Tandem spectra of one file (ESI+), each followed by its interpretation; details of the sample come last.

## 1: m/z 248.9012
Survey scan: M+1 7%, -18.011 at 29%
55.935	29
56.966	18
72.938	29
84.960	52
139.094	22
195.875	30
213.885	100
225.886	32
Reads as inorganic or metal-containing ion. Estimated probability 0.80. Retention time: 46 s. Energy setting: 60.

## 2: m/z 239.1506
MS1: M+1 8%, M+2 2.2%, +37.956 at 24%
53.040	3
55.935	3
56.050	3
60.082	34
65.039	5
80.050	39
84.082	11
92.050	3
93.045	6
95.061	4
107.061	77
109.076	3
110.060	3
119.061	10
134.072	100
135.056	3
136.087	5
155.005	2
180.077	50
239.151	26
The ion is C11H19N4O2+. This scan alone may not settle the call. Estimated probability 0.91. Retention time: 73 s. Energy setting: 60.
Peaks: 60.082 C3H10N+; 65.039 C5H5+; 80.050 C5H6N+; 84.082 C5H10N+; 93.045 C5H5N2+; 107.061 C6H7N2+; 119.061 C7H7N2+; 134.072 C7H8N3+; 180.077 C8H10N3O2+ loss of C3H9N; 239.151 C11H19N4O2+ precursor

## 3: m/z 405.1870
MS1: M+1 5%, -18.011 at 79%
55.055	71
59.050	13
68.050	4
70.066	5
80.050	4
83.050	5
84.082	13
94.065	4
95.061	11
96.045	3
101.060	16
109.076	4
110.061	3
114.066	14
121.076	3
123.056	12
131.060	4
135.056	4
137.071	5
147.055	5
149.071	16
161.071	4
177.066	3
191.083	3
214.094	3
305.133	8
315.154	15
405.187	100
By mass alone: 123.056 C6H7N2O+, 114.066 C4H8N3O+, 109.076 C6H9N2+, 101.060 C5H9O2+, 95.061 C5H7N2+, 94.065 C6H8N+, 84.082 C5H10N+, 83.050 C5H7O+, 80.050 C5H6N+, 70.066 C4H8N+, 68.050 C4H6N+. Retention time: 94 s. Energy setting: 60.

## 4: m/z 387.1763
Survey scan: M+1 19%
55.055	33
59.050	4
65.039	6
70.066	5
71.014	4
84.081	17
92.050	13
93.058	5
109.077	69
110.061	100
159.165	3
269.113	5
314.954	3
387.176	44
By mass alone: 110.061 C6H8NO+, 109.077 C6H9N2+, 92.050 C6H6N+, 84.081 C5H10N+, 70.066 C4H8N+, 65.039 C5H5+. Retention time: 97 s. Energy setting: 60.

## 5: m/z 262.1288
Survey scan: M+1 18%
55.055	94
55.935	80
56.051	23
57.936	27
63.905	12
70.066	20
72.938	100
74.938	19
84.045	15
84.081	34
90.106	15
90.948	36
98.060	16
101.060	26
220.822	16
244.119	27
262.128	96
Mass differences fit H2O to 244.119. By mass alone: 101.060 C5H9O2+, 98.060 C5H8NO+, 84.081 C5H10N+, 84.045 C4H6NO+. Retention time: 101 s. Energy setting: 60.

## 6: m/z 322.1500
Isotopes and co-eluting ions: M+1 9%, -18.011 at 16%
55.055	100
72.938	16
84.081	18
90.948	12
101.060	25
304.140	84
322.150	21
Ion formula probably C13H24NO8+. Estimated probability 0.51. Retention time: 116 s. Energy setting: 60.
Peaks: 55.055 C4H7+; 84.081 C5H10N+; 101.060 C5H9O2+; 322.150 C13H24NO8+ precursor

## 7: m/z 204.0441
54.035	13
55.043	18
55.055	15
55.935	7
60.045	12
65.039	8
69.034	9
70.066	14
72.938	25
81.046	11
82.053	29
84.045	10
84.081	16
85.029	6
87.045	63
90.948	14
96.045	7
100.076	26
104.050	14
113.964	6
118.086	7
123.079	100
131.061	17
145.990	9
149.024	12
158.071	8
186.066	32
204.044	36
By mass alone: 131.061 C8H7N2+, 100.076 C5H10NO+, 96.045 C5H6NO+, 87.045 C4H7O2+, 85.029 C4H5O2+, 84.081 C5H10N+, 84.045 C4H6NO+, 81.046 C4H5N2+, 70.066 C4H8N+, 69.034 C4H5O+, 65.039 C5H5+, 60.045 C2H6NO+, 55.055 C4H7+. The spectrum may be mixed. Retention time: 126 s. Energy setting: 60.

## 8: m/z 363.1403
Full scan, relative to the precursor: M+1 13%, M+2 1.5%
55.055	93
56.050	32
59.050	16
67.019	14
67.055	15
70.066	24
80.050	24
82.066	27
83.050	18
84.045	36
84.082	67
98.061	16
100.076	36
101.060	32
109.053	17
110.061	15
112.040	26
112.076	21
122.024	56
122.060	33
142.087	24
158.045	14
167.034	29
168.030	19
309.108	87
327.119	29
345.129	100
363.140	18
By mass alone: 142.087 C7H12NO2+, 122.060 C7H8NO+, 112.076 C6H10NO+, 112.040 C5H6NO2+, 110.061 C6H8NO+, 101.060 C5H9O2+, 100.076 C5H10NO+, 98.061 C5H8NO+, 84.082 C5H10N+, 84.045 C4H6NO+, 83.050 C5H7O+, 82.066 C5H8N+, 80.050 C5H6N+, 70.066 C4H8N+, 67.055 C5H7+, 67.019 C4H3O+. Retention time: 148 s. Energy setting: 60.

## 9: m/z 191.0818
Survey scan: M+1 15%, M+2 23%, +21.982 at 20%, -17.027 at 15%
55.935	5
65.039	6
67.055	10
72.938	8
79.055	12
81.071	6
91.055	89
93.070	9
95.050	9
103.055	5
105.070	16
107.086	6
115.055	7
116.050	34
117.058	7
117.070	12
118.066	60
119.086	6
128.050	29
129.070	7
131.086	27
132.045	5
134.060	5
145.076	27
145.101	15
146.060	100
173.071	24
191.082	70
Ion C10H11N2O2+, likely [M+H]+ of C10H10N2O2; structure open. Estimated probability 0.82. Retention time: 211 s. Energy setting: 60.
Peaks: 65.039 C5H5+; 67.055 C5H7+; 79.055 C6H7+; 81.071 C6H9+; 91.055 C7H7+; 93.070 C7H9+ loss of C3H2N2O2; 95.050 C6H7O+ loss of C4H4N2O; 103.055 C8H7+ loss of C2H4N2O2; 105.070 C8H9+ loss of C2H2N2O2; 107.086 C8H11+ loss of C2N2O2; 115.055 C9H7+ loss of CH4N2O2; 116.050 C8H6N+ loss of C2H5NO2; 117.070 C9H9+ loss of CH2N2O2; 118.066 C8H8N+ loss of C2H3NO2; 119.086 C9H11+ loss of CN2O2; 128.050 C9H6N+ loss of CH5NO2; 132.045 C8H6NO+ loss of C2H5NO; 134.060 C8H8NO+ loss of C2H3NO; 145.076 C9H9N2+ loss of CH2O2; 146.060 C9H8NO+ loss of CH3NO; 173.071 C10H9N2O+ loss of H2O; 191.082 C10H11N2O2+ precursor

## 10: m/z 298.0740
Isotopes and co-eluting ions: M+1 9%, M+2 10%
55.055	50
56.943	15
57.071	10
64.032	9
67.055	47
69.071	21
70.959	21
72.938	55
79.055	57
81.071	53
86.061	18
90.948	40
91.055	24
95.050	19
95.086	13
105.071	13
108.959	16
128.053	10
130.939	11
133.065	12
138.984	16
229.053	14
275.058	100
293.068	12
By mass alone: 95.086 C7H11+, 95.050 C6H7O+, 91.055 C7H7+, 86.061 C4H8NO+, 81.071 C6H9+, 79.055 C6H7+, 69.071 C5H9+, 67.055 C5H7+. Retention time: 232 s. Energy setting: 60.

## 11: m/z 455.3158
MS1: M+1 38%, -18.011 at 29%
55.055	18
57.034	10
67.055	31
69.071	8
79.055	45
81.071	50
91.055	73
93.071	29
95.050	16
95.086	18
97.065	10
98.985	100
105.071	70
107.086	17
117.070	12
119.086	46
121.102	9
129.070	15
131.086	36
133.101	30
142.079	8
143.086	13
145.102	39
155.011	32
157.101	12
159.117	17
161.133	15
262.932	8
The ion is C29H43O4+. Estimated probability 0.99. Retention time: 280 s. Energy setting: 60.
Peaks: 55.055 C4H7+; 57.034 C3H5O+; 67.055 C5H7+; 69.071 C5H9+; 79.055 C6H7+; 81.071 C6H9+; 91.055 C7H7+; 93.071 C7H9+; 95.050 C6H7O+; 95.086 C7H11+; 97.065 C6H9O+; 105.071 C8H9+; 107.086 C8H11+; 117.070 C9H9+; 119.086 C9H11+; 121.102 C9H13+; 129.070 C10H9+; 131.086 C10H11+; 133.101 C10H13+; 143.086 C11H11+; 145.102 C11H13+; 157.101 C12H13+; 159.117 C12H15+; 161.133 C12H17+

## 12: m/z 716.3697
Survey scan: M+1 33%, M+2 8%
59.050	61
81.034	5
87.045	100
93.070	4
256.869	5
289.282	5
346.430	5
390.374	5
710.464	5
Formula candidates: C31H58NO17+ (score 0.54, explains 73%). If C31H58NO17+: assigned ions: 390.374 C26H48NO+, 93.070 C7H9+, 87.045 C4H7O2+, 81.034 C5H5O+, 59.050 C3H7O+. Retention time: 354 s. Energy setting: 60.

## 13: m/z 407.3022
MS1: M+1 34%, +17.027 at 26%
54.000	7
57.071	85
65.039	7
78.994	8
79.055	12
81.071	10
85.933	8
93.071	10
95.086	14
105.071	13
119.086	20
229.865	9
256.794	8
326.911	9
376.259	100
By mass alone: 119.086 C9H11+, 105.071 C8H9+, 95.086 C7H11+, 93.071 C7H9+, 81.071 C6H9+, 79.055 C6H7+, 65.039 C5H5+. Retention time: 367 s. Energy setting: 60.

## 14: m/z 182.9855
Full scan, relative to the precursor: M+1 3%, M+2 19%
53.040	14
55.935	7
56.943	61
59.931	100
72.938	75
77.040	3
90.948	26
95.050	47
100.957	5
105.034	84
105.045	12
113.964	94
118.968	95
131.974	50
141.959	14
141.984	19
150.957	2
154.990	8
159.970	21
Reads as inorganic or metal-containing ion. Estimated probability 0.80. Retention time: 369 s. Energy setting: 60.

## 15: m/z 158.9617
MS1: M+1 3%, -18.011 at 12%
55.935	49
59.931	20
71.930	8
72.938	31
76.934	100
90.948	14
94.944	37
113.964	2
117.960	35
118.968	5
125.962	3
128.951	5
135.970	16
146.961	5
Reads as inorganic or metal-containing ion. Estimated probability 0.80. Retention time: 373 s. Energy setting: 60.

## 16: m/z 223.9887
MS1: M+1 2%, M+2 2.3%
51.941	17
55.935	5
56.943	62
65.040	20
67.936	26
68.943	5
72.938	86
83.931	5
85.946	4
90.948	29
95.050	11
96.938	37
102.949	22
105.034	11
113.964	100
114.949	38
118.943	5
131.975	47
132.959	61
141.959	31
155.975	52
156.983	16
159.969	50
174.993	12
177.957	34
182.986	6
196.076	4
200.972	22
Reads as inorganic or metal-containing ion. Estimated probability 0.80. Retention time: 374 s. Energy setting: 60.

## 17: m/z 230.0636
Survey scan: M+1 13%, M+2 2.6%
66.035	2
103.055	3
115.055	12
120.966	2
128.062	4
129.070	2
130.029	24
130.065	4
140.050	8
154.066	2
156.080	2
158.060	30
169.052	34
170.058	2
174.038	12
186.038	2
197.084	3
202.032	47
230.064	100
The ion is C13H12NOS+. Estimated probability 0.94. Retention time: 389 s. Energy setting: 60.
Peaks: 66.035 C4H4N+; 103.055 C8H7+; 115.055 C9H7+; 129.070 C10H9+; 130.065 C9H8N+ loss of C4H4OS; 140.050 C10H6N+ loss of C3H6OS; 154.066 C11H8N+ loss of C2H4OS; 158.060 C10H8NO+ loss of C3H4S; 169.052 C11H7NO+•; 174.038 C10H8NS+ loss of C3H4O; 186.038 C11H8NS+ loss of C2H4O; 230.064 C13H12NOS+ precursor

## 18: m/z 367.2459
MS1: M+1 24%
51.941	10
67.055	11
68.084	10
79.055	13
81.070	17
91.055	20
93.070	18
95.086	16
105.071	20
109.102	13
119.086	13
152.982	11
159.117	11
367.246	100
Ion formula probably C19H36NaO5+. This ion alone may not settle the call. Estimated probability 0.85. Retention time: 391 s. Energy setting: 60.
Peaks: 67.055 C5H7+; 79.055 C6H7+; 81.070 C6H9+; 91.055 C7H7+; 93.070 C7H9+; 95.086 C7H11+; 105.071 C8H9+; 109.102 C8H13+; 119.086 C9H11+; 159.117 C12H15+; 367.246 C19H36NaO5+ precursor

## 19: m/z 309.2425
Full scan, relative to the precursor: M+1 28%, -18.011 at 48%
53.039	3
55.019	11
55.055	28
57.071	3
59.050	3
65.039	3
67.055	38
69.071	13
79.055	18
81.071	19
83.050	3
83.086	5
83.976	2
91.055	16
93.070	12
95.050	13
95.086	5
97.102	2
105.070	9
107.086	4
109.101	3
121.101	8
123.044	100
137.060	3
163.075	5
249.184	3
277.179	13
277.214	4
Ion C19H33O3+, likely [M+H]+ of C19H32O3; structure open. Estimated probability 0.70. Retention time: 399 s. Energy setting: 60.
Peaks: 55.019 C3H3O+; 55.055 C4H7+; 67.055 C5H7+; 69.071 C5H9+; 79.055 C6H7+; 81.071 C6H9+; 83.086 C6H11+; 91.055 C7H7+; 93.070 C7H9+; 95.050 C6H7O+; 95.086 C7H11+; 105.070 C8H9+; 121.101 C9H13+; 123.044 C7H7O2+

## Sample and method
Source: Rattus norvegicus
Acquired on: Thermo Q Exactive Orbitrap
Preparation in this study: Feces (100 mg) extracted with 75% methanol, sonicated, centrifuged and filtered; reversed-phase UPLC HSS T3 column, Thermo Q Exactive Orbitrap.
Health: healthy control
Treatment: normal saline (control)
Material: feces
This injection: concentration: 0.90%; chromatography: Reversed phase; ACQUITY UPLC HSS T3 (100 x 2.1mm, 1.8um)
Project: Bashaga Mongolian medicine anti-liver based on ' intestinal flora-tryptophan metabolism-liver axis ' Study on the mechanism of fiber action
